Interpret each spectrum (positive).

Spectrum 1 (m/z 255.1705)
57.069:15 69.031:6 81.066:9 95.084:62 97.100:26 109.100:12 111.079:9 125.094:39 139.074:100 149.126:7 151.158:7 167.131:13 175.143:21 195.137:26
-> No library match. Formula: undetermined. Low-mass fragments fit 97.100 C7H13+, 57.069 C4H9+. Elutes at 1312 s.

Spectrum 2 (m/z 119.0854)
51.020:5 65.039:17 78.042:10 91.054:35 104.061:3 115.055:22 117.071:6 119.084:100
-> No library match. Formula: undetermined. Losses from the precursor: C2H4 to 91.054. Low-mass fragments fit 91.054 C7H7+, 65.039 C5H5+. Often a marker: 91.054 (benzyl or tropylium); isomers are possible. Elutes at 1529 s.

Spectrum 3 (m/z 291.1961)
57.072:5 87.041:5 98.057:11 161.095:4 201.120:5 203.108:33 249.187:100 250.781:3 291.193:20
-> Best ion formula, uncertain: C18H27O3+. A better scan would help confirm this. Elutes at 1577 s.

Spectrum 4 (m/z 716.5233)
55.059:19 57.069:17[C4H9+] 69.069:25[C5H9+] 81.069:100[C6H9+] 95.085:72[C7H11+] 97.100:16[C7H13+] 111.114:15 121.098:23 135.114:31 149.135:23 191.184:19 237.216:12 265.249:18 575.506:24
-> Likely the lipid PE 34:2 (C39H74NO8P, [M+H]+). Estimated probability 0.85. Elutes at 1579 s.

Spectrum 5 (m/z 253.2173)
55.054:20[C4H7+] 57.069:16[C4H9+] 69.070:8[C5H9+] 71.090:7 77.034:20 81.069:11[C6H9+] 85.070:18 95.086:100[C7H11+] 97.099:5 111.117:10[C8H15+] 135.112:7 147.125:16 217.189:11
-> Likely formula C16H28O2 ([M+H]+, ion C16H29O2+). Estimated probability 0.86. Elutes at 1615 s.
Structure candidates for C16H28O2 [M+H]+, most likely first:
0.24 3,7-Dimethyl-2,6-octadienyl hexanoate, CCCCCC(=O)OCC=C(C)CCC=C(C)C
0.05 Cioteronel, CCC(CCCCC1CCC2CC(=O)CC12)OC
0.04 Geranyl 2-ethylbutyrate, CCC(CC)C(=O)OCC=C(C)CCC=C(C)C
0.67 none of these

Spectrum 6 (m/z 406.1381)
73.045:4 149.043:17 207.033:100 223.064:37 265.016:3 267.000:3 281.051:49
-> Likely siloxane background ion. Estimated probability 0.95. Elutes at 1630 s.

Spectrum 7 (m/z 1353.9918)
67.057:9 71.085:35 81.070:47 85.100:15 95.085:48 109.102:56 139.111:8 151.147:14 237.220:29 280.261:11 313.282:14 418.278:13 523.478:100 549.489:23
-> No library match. Formula: undetermined. Low-mass fragments fit 151.147 C11H19+, 109.102 C8H13+, 95.085 C7H11+, 85.100 C6H13+, 81.070 C6H9+, 71.085 C5H11+. Elutes at 1660 s.

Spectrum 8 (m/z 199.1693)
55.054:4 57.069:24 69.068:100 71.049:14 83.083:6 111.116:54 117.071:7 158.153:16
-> Composition C12H23O2+; not identified further. A better scan would help confirm this. Much of the strong signal is not assigned to this ion. Elutes at 1664 s.

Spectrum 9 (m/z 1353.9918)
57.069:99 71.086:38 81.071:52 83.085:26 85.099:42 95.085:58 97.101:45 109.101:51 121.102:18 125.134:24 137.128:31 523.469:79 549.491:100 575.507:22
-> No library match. Formula: undetermined. Low-mass fragments fit 121.102 C9H13+, 109.101 C8H13+, 97.101 C7H13+, 95.085 C7H11+, 83.085 C6H11+, 71.086 C5H11+, 57.069 C4H9+. Elutes at 1704 s.

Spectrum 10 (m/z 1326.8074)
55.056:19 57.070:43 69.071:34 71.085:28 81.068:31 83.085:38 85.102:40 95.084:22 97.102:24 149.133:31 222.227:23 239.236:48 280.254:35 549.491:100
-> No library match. Formula: undetermined. Low-mass fragments fit 149.133 C11H17+, 97.102 C7H13+, 85.102 C6H13+, 83.085 C6H11+, 71.085 C5H11+, 57.070 C4H9+. Elutes at 1706 s.

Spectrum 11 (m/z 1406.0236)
57.070:50[C4H9+] 69.070:68[C5H9+] 81.070:82[C6H9+] 83.083:29 95.085:33[C7H11+] 109.101:37[C8H13+] 111.116:33[C8H15+] 121.100:54[C9H13+] 135.117:42[C10H15+] 163.145:33 219.212:40 549.486:100 575.510:51 576.504:30
-> Composition C74H148N2NaO16P2+; not identified further. Class: Glycerophospholipids. This ion alone may not settle the call. Estimated probability 0.94. Elutes at 1706 s.

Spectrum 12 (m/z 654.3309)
57.069:49[C4H9+] 117.059:4 147.116:49[C11H15+] 151.009:12 185.161:4 239.045:36 337.026:100 393.081:33 468.984:5 469.120:10[C21H27O8P2+] 525.176:84[C25H35O8P2+] 581.239:52[C29H43O8P2+ (C4H11N lost)] 585.537:4
-> [M+NH4]+ of C33H50O8P2; best candidate, uncertain: CC(C)(C)c1ccc(OP2(=O)OCC3(CO2)COP(=O)(Oc2ccc(C(C)(C)C)cc2C(C)(C)C)OC3)c(C(C)(C)C)c1. Estimated probability 0.70. Elutes at 1707 s.
Structure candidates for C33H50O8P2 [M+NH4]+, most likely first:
0.70 CC(C)(C)c1ccc(OP2(=O)OCC3(CO2)COP(=O)(Oc2ccc(C(C)(C)C)cc2C(C)(C)C)OC3)c(C(C)(C)C)c1
0.30 none of these

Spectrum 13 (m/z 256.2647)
57.069:16[C4H9+] 69.070:2[C5H9+] 70.065:2[C4H8N+] 71.051:6 71.081:2 74.059:7[C3H8NO+] 83.083:2 85.101:7[C6H13+] 86.106:2 88.075:23[C4H10NO+] 97.100:2 102.091:10[C5H12NO+] 111.078:4 256.264:100[C16H34NO+ precursor]
-> [M+H]+ of C16H33NO; probably Palmitamide, CCCCCCCCCCCCCCCC(N)=O or a near isomer. Estimated probability 0.85. Elutes at 1710 s.
Structure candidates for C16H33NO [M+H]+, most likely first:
0.85 Palmitamide, CCCCCCCCCCCCCCCC(N)=O
0.15 none of these

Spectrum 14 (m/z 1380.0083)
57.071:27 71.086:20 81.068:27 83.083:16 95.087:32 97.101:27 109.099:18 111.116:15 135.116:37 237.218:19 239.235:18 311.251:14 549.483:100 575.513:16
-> Composition C74H145N2O16P2+; not identified further. This ion alone may not settle the call. Much of the strong signal is not assigned to this ion. Elutes at 1710 s.

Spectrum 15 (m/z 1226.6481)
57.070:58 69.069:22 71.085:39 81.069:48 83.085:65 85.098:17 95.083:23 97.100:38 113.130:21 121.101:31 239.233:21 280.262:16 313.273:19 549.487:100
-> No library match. Formula: undetermined. Low-mass fragments fit 121.101 C9H13+, 97.100 C7H13+, 83.085 C6H11+, 71.085 C5H11+, 69.069 C5H9+, 57.070 C4H9+. Elutes at 1725 s.

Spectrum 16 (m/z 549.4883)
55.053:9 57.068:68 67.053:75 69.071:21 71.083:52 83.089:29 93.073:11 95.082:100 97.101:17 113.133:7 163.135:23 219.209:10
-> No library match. Formula: undetermined. Low-mass fragments fit 113.133 C8H17+, 97.101 C7H13+, 69.071 C5H9+. Elutes at 1728 s.

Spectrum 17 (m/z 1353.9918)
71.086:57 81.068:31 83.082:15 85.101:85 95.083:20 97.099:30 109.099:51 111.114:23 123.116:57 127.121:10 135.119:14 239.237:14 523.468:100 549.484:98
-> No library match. Formula: undetermined. Low-mass fragments fit 123.116 C9H15+, 85.101 C6H13+, 71.086 C5H11+. Elutes at 1732 s.

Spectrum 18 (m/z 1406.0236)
67.053:23[C5H7+] 71.085:35[C5H11+] 77.037:21 81.067:31 83.084:61 85.101:66[C6H13+] 95.086:66[C7H11+] 97.101:36[C7H13+] 121.095:34 135.113:41[C5H15N2O2+] 137.133:31[C10H17+] 280.251:35 549.488:77 575.502:100
-> Composition C74H148N2NaO16P2+; not identified further. Class: Glycerophospholipids. This ion alone may not settle the call. Estimated probability 0.97. Elutes at 1732 s.

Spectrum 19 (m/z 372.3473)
57.069:4[C4H9+] 67.052:13 73.033:9 83.089:10 123.109:4 283.261:100[C18H35O2+ (C4H11NO lost)] 283.713:3 283.864:3
-> Best ion formula, uncertain: C22H46NO3+. A better scan would help confirm this. Estimated probability 0.78. Elutes at 1748 s.

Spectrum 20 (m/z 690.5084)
57.069:31[C4H9+] 67.053:39[C5H7+] 69.071:41[C5H9+] 71.082:21 81.070:78[C6H9+] 83.086:55[C6H11+] 85.099:17 95.087:100 97.101:63[C7H13+] 109.098:36 121.097:24 123.116:33[C9H15+] 280.263:16[C18H34NO+] 313.267:18
-> Composition C37H73NO8P+; not identified further. Estimated probability 1.00. Elutes at 1768 s.

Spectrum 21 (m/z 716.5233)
57.032:18[C3H5O+] 69.070:100[C5H9+] 81.070:23[C6H9+] 95.086:23[C7H11+] 97.099:7 137.132:13[C10H17+] 237.212:22 280.265:5
-> Best ion formula, uncertain: C39H75NO8P+. Class: Glycerophospholipids. Estimated probability 0.82. Elutes at 1827 s.

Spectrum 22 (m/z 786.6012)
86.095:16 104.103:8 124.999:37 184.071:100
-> Composition C44H85NO8P+; not identified further. A better scan would help confirm this. Elutes at 2022 s.

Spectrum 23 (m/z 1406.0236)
57.070:41[C4H9+] 67.053:41 69.069:39[C5H9+] 71.085:31[C5H11+] 83.085:42[C6H11+] 93.069:28[C7H9+] 95.085:87[C7H11+] 107.080:59 121.101:62[C9H13+] 125.130:34 137.129:23 239.240:24 549.481:71 575.507:100
-> Composition C74H148N2NaO16P2+; not identified further. This ion alone may not settle the call. Estimated probability 0.97. Elutes at 2034 s.

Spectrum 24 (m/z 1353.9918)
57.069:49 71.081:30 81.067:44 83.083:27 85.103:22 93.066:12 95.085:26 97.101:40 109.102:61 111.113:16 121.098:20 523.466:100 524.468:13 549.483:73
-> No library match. Formula: undetermined. Low-mass fragments fit 109.102 C8H13+, 97.101 C7H13+, 57.069 C4H9+. Elutes at 2036 s.

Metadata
Sample origin: Vibrio cholerae
Instrument: 6530A Q-TOF LC/MS
Medium: Lysogeny Broth
Strain: O1 El Tor A1552 smooth variant
Title: Vibrio cholerae in planktonic and biofilm growth modes exposed to Ag nanoparticles
Tags: vibrio cholerae, silver nanoparticles, planktonic, biofilm
